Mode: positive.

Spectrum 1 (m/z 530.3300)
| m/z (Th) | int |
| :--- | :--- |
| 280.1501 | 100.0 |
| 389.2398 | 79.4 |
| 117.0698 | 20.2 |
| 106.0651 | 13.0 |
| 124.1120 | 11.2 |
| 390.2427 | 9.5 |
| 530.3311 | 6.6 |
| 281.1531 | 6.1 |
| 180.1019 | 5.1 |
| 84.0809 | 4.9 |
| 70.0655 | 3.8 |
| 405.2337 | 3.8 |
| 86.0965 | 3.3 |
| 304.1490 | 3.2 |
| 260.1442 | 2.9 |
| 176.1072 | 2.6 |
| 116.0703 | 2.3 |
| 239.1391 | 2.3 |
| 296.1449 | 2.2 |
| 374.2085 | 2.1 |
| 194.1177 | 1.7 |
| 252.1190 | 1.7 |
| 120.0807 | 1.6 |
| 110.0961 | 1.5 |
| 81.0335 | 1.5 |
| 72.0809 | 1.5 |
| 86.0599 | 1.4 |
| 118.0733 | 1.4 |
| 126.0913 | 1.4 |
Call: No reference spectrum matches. No formula scored well. Low-mass fragments fit 124.1120 C8H14N+, 117.0698 C9H9+, 106.0651 C7H8N+. Retention 3.5 min.

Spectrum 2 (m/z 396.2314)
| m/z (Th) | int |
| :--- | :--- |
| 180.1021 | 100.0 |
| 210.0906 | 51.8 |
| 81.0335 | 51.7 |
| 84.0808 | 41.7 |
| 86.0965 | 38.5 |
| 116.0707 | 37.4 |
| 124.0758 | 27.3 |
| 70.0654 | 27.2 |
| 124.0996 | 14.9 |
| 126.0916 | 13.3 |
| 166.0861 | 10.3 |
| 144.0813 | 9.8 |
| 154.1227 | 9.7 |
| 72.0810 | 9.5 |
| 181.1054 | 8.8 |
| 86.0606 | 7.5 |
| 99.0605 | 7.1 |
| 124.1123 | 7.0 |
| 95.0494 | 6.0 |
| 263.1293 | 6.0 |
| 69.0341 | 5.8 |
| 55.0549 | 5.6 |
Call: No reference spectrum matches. Candidate ion formulas, none certain: C20H34N3O3S+ 0.54. Top candidate: [M+H]+ of C20H33N3O3S. Assuming C20H34N3O3S+: assigned ions: 180.1021 C10H14NO2+, 166.0861 C9H12NO2+, 154.1227 C9H16NO+, 144.0813 C10H10N+, 126.0916 C7H12NO+, 124.1123 C8H14N+, 124.0758 C7H10NO+, 116.0707 C5H10NO2+, 95.0494 C6H7O+, 86.0965 C5H12N+, 86.0606 C4H8NO+, 84.0808 C5H10N+, 81.0335 C5H5O+, 72.0810 C4H10N+, 70.0654 C4H8N+, 69.0341 C4H5O+, 55.0549 C4H7+. Retention 3.5 min.

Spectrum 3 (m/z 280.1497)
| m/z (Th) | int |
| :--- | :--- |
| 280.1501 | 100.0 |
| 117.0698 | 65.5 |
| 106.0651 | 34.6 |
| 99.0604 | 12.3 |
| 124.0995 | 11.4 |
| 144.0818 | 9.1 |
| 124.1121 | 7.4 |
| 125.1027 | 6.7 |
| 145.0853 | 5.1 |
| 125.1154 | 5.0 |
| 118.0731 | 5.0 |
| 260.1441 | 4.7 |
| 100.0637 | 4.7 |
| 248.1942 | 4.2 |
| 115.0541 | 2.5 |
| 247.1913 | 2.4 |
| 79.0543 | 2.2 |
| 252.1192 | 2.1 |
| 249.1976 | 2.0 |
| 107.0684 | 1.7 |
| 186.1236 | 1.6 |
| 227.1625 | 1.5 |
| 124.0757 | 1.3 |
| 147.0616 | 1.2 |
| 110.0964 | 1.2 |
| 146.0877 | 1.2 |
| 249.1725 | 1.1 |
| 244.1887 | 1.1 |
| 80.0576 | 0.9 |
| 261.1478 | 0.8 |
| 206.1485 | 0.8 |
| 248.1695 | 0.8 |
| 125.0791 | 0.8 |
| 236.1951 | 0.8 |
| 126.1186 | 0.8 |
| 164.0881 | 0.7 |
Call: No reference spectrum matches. Candidate ion formulas, none certain: C10H22N3O6+ 0.11. Low-mass fragments fit 124.1121 C8H14N+, 117.0698 C9H9+, 106.0651 C7H8N+. Retention 3.5 min.

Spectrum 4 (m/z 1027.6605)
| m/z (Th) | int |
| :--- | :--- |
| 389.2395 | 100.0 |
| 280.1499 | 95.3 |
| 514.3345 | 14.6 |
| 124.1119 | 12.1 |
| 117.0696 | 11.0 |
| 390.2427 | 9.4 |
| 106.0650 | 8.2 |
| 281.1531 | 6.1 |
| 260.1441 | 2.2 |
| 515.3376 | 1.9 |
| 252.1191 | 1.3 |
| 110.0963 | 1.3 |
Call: [2M+H]+ of C29H41F2N5O; best candidate, uncertain: Maraviroc, Cc1nnc(C(C)C)n1C1CC2CCC(C1)N2CCC(NC(=O)C1CCC(F)(F)CC1)c1ccccc1. This ion alone may not settle the call. Retention 3.5 min.
Peaks: m/z 124.1119 C8H14N+; m/z 117.0696 C9H9+; m/z 106.0650 C7H8N+

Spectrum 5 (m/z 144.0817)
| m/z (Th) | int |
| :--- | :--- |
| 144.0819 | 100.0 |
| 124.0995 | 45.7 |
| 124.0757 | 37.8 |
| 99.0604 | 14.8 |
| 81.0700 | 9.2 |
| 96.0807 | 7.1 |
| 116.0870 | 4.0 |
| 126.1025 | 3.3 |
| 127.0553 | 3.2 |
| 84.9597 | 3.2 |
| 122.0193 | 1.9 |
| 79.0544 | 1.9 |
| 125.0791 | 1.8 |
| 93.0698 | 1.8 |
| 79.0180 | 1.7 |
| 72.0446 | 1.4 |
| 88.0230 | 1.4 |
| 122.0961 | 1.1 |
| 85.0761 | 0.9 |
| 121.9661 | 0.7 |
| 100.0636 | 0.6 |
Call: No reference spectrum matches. No formula scored well. Mass differences fit HF to 124.0757, CH3NO to 99.0604. Low-mass fragments fit 124.0757 C7H10NO+. Retention 3.5 min.

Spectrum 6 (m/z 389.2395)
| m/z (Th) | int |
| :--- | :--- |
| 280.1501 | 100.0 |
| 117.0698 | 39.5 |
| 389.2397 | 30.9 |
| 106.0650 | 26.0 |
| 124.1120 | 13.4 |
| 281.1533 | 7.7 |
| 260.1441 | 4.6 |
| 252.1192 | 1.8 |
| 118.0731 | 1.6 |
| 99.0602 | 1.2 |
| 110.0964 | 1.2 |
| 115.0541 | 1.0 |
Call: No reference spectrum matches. Candidate ion formulas, none certain: C17H33N4O6+ 0.42. Low-mass fragments fit 124.1120 C8H14N+, 117.0698 C9H9+, 106.0650 C7H8N+. Retention 3.6 min.

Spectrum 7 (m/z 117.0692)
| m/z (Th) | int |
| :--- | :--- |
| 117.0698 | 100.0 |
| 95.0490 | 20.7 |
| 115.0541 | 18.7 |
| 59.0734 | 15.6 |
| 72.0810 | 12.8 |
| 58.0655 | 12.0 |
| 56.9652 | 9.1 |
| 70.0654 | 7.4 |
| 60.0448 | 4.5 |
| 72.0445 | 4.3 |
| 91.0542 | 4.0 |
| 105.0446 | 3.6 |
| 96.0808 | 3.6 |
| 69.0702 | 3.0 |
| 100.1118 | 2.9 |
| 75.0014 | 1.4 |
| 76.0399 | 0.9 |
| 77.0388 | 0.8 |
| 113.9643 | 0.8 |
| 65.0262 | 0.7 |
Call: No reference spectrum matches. No formula scored well. Low-mass fragments fit 115.0541 C9H7+, 91.0542 C7H7+, 69.0702 C5H9+. Often a marker: 91.0542 (benzyl or tropylium); isomers are possible. Retention 3.6 min.

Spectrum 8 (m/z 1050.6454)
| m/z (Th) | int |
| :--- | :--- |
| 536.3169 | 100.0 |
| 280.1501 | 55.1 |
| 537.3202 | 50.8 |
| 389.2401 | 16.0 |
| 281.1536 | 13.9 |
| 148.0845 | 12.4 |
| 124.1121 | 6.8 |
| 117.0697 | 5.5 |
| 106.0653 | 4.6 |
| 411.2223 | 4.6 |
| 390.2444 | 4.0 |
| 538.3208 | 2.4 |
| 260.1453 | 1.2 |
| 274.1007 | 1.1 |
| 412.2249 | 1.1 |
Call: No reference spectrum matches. No formula scored well. Low-mass fragments fit 124.1121 C8H14N+, 117.0697 C9H9+. Retention 3.6 min.

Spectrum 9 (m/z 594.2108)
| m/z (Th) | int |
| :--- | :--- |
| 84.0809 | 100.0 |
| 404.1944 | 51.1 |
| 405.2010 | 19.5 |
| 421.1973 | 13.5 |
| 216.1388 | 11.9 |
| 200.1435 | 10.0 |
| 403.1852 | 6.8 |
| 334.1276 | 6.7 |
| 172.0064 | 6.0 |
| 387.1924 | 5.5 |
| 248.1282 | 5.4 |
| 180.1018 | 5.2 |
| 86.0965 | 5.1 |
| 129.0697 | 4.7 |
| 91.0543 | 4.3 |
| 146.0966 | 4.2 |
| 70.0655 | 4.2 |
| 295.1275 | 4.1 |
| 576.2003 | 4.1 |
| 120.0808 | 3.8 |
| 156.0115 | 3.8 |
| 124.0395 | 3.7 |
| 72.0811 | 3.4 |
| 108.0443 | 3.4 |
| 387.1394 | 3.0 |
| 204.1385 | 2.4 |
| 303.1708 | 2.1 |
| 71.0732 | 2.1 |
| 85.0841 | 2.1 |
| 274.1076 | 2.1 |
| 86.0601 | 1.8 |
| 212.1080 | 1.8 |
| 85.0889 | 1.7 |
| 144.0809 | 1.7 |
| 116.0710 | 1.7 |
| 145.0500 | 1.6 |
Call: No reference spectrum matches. Candidate ion formulas, none certain: C27H36N3O10S+ 0.34. Low-mass fragments fit 86.0965 C5H12N+, 84.0809 C5H10N+. Often a marker: 84.0809 (lysine or pipecolate immonium); isomers are possible. Retention 3.6 min.

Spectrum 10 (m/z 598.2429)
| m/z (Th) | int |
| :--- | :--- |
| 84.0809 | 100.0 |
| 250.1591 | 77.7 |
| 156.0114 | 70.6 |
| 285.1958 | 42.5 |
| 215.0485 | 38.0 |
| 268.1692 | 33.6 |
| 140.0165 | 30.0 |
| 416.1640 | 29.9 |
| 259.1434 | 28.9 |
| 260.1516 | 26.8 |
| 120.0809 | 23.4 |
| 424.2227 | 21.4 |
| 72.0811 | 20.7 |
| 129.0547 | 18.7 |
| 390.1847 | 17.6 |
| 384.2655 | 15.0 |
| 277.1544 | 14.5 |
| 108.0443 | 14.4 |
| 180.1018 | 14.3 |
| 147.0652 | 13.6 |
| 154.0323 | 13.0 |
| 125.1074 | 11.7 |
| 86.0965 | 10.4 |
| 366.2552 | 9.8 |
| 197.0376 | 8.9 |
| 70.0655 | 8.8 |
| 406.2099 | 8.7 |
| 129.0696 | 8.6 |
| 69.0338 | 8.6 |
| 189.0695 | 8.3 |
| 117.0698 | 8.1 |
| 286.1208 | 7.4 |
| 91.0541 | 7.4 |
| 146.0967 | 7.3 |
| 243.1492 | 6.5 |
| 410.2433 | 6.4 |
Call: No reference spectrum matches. Candidate ion formulas, none certain: C27H40N3O10S+ 0.14. Low-mass fragments fit 146.0967 C10H12N+, 129.0696 C10H9+, 129.0547 C6H9O3+, 125.1074 C7H13N2+, 120.0809 C8H10N+, 117.0698 C9H9+, 108.0443 C6H6NO+, 91.0541 C7H7+, 86.0965 C5H12N+, 84.0809 C5H10N+, 72.0811 C4H10N+, 70.0655 C4H8N+, 69.0338 C4H5O+. Often a marker: 120.0809 (phenylalanine immonium), 84.0809 (lysine or pipecolate immonium); isomers are possible. Retention 3.7 min.

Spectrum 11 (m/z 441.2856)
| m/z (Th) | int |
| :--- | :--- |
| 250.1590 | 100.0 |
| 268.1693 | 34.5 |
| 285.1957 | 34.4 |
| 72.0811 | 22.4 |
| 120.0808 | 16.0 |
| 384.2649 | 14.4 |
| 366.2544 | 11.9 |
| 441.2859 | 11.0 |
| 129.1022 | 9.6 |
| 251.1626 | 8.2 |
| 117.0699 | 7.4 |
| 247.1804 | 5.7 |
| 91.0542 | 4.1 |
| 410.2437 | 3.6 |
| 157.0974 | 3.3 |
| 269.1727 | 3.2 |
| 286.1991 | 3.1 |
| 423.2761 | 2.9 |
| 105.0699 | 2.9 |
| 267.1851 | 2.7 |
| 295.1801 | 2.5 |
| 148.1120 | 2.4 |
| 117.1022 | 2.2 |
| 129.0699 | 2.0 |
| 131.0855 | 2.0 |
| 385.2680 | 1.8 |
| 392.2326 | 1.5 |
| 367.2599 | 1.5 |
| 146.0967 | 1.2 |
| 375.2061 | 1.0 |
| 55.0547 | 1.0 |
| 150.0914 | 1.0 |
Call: Ion C25H37N4O3+, likely [M+H]+ of C25H36N4O3; structure open. Likely class: Carboxylic acids and derivatives. Retention 3.7 min.
Structure candidates for C25H36N4O3 [M+H]+, most likely first: CNC(=O)NC(C(=O)NC(Cc1ccccc1)CC(O)C(N)Cc1ccccc1)C(C)C (in silico), p=0.17; something else, p=0.83
Peaks: m/z 441.2859 C25H37N4O3+ precursor; m/z 384.2649 C23H34N3O2+ loss of C2H3NO; m/z 366.2544 C23H32N3O+ loss of C2H5NO2; m/z 285.1957 C18H25N2O+; m/z 268.1693 C18H22NO+; m/z 250.1590 C18H20N+; m/z 247.1804 C15H23N2O+; m/z 129.1022 C6H13N2O+; m/z 120.0808 C8H10N+; m/z 117.0699 C9H9+; m/z 91.0542 C7H7+; m/z 72.0811 C4H10N+

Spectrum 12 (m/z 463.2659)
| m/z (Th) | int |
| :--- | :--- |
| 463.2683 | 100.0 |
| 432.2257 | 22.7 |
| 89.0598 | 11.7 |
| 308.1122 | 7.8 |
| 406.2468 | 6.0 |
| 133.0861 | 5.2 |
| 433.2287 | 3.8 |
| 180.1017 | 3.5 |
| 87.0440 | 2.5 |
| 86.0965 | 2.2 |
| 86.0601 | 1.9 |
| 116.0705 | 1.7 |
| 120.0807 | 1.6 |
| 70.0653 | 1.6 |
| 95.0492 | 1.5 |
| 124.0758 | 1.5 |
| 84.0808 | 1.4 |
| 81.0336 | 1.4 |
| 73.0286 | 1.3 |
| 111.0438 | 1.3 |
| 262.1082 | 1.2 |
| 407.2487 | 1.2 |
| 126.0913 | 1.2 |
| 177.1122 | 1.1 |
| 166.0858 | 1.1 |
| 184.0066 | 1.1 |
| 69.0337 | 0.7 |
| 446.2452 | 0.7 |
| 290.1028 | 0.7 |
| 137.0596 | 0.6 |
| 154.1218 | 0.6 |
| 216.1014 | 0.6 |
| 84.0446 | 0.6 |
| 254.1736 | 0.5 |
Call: Ion C25H36N4NaO3+, likely [M+Na]+ of C25H36N4O3; structure open. Likely class: Carboxylic acids and derivatives. This ion alone may not settle the call. Retention 3.7 min.
Peaks: m/z 463.2683 C25H36N4NaO3+ precursor; m/z 432.2257 C24H31N3NaO3+ loss of CH5N; m/z 406.2468 C23H33N3NaO2+ loss of C2H3NO; m/z 308.1122 C16H17N2NaO3+•; m/z 180.1017 C10H14NO2+; m/z 166.0858 C9H12NO2+; m/z 126.0913 C7H12NO+; m/z 124.0758 C7H10NO+; m/z 120.0807 C8H10N+; m/z 116.0705 C5H10NO2+; m/z 111.0438 C6H7O2+; m/z 95.0492 C6H7O+; m/z 87.0440 C4H7O2+; m/z 86.0965 C5H12N+; m/z 86.0601 C4H8NO+; m/z 84.0808 C5H10N+; m/z 81.0336 C5H5O+; m/z 73.0286 C3H5O2+; m/z 70.0653 C4H8N+

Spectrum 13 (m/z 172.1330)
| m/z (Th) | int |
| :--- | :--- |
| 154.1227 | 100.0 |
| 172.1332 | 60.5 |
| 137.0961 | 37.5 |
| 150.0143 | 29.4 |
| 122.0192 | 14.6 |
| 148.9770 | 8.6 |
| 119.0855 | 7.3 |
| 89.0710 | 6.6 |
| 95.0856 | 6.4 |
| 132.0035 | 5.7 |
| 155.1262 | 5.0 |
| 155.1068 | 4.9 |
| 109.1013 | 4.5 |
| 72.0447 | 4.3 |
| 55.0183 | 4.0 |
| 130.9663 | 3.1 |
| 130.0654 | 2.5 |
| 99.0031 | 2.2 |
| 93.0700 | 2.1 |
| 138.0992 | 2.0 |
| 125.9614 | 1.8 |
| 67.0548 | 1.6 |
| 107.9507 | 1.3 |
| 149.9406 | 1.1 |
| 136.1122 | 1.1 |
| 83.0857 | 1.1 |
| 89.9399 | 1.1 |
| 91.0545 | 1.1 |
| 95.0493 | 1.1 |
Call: [M+H]+ of C9H17NO2; probably gabapentin, NCC1(CC(=O)O)CCCCC1 or a near isomer. Likely class: Carboxylic acids and derivatives. Retention 3.7 min.
Structure candidates for C9H17NO2 [M+H]+, most likely first: gabapentin, NCC1(CC(=O)O)CCCCC1, p=0.47; something else, p=0.53
Peaks: m/z 172.1332 C9H18NO2+ precursor; m/z 155.1068 C9H15O2+ loss of NH3; m/z 154.1227 C9H16NO+ loss of H2O; m/z 137.0961 C9H13O+ loss of H2O + NH3; m/z 119.0855 C9H11+ loss of 2 H2O + NH3; m/z 109.1013 C8H13+ loss of CH5NO2; m/z 95.0856 C7H11+ loss of C2H7NO2; m/z 72.0447 C3H6NO+

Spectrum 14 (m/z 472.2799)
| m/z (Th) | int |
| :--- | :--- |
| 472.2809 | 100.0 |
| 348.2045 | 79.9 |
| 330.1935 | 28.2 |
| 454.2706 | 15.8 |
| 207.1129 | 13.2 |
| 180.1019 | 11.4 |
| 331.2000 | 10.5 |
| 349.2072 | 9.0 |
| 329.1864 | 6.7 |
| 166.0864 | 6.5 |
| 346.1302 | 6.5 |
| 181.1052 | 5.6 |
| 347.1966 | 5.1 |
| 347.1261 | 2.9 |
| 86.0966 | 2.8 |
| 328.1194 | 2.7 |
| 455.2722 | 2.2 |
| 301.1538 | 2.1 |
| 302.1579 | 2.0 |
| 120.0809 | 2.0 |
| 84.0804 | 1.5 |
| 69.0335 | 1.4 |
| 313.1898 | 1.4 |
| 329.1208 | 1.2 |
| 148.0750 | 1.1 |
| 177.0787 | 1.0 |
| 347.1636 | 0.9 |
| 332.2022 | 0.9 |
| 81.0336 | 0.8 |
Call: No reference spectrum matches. Candidate ion formulas, none certain: C26H38N3O5+ 0.78. Top candidate: [M+H]+ of C26H37N3O5. Assuming C26H38N3O5+: main product ions: 454.2706 C26H36N3O4+, 347.1966 C19H27N2O4+, 331.2000 C19H27N2O3+, 329.1864 C19H25N2O3+, 207.1129 C11H15N2O2+, 180.1019 C10H14NO2+, 166.0864 C9H12NO2+. Mass differences fit H2O to 454.2706. Retention 3.7 min.

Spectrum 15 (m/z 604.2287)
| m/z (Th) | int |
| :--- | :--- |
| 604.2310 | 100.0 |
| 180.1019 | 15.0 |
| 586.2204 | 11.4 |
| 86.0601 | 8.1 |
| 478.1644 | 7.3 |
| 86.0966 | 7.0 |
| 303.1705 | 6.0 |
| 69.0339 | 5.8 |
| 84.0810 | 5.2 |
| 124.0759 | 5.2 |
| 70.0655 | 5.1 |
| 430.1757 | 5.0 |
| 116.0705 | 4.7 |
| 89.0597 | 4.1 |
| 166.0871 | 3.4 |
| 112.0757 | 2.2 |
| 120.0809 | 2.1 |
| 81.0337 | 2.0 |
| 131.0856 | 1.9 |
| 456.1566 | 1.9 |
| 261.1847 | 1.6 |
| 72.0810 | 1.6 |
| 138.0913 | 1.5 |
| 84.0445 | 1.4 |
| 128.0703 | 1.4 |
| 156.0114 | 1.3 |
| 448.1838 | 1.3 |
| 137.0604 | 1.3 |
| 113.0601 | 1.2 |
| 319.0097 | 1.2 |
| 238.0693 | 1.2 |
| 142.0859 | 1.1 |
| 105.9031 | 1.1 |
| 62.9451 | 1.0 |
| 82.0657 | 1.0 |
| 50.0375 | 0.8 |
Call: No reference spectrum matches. Candidate ion formulas, none certain: C32H34N3O9+ 0.48; C35H35NNaO7+ 0.08. Mass differences fit H2O to 586.2204. Low-mass fragments fit 138.0913 C8H12NO+, 137.0604 C8H9O2+, 131.0856 C10H11+, 124.0759 C7H10NO+, 120.0809 C8H10N+, 116.0705 C5H10NO2+, 113.0601 C6H9O2+, 112.0757 C6H10NO+, 89.0597 C4H9O2+, 86.0966 C5H12N+, 86.0601 C4H8NO+, 84.0810 C5H10N+, 84.0445 C4H6NO+, 82.0657 C5H8N+, 81.0337 C5H5O+, 72.0810 C4H10N+, 70.0655 C4H8N+, 69.0339 C4H5O+. Often a marker: 89.0597 (polyethylene glycol unit), 86.0966 (leucine or isoleucine immonium), 84.0810 (lysine or pipecolate immonium); isomers are possible. Retention 3.7 min.

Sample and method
Source: Homo sapiens
MS platform: Q Exactive
This injection: material: stool; treatment: stored dry (no buffer); method: C18 RP UHPLC positive, Q Exactive
Study: Neurogerm Core buffer-stored samples.
